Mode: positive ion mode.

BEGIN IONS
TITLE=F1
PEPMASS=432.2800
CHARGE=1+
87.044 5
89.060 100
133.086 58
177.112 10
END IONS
Tentatively Nonaethylene glycol, OCCOCCOCCOCCOCCOCCOCCOCCOCCO (C18H38O10, [M+NH4]+). Likely class: Organooxygen compounds. Estimated probability 0.68. tR 11.9 min.
Chance of each structure for C18H38O10 [M+NH4]+: Nonaethylene glycol, OCCOCCOCCOCCOCCOCCOCCOCCOCCO (0.68); none of these (0.32)
Annotated peaks: 87.044 C4H7O2+; 89.060 C4H9O2+; 133.086 C6H13O3+; 177.112 C8H17O4+

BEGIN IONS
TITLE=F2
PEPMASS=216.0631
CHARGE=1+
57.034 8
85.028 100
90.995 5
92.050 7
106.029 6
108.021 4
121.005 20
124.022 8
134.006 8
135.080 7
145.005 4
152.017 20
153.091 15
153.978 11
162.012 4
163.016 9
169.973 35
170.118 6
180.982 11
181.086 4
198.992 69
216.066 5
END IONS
Best ion formula, uncertain: C10H11NNaO3+. This ion alone may not settle the call. tR 11.9 min.

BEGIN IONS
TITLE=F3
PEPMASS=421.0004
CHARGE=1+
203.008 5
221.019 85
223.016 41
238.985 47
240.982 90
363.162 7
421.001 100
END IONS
Tentatively Sucralose, OCC1OC(OC2(CCl)OC(CCl)C(O)C2O)C(O)C(O)C1Cl or a related isomer (C12H19Cl3O8, [M+Na]+). What was isolated is the M+2 isotope of that ion. Estimated probability 0.54. tR 11.9 min.

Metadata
Acquired on: Q Exactive HF
Sample: method: LC-HRMS Q Exactive HF, positive mode; material: river surface water; extract: solid-phase extraction (HLB disk), acetonitrile/water 10:90; setting: river, Luxembourg monitoring
Title: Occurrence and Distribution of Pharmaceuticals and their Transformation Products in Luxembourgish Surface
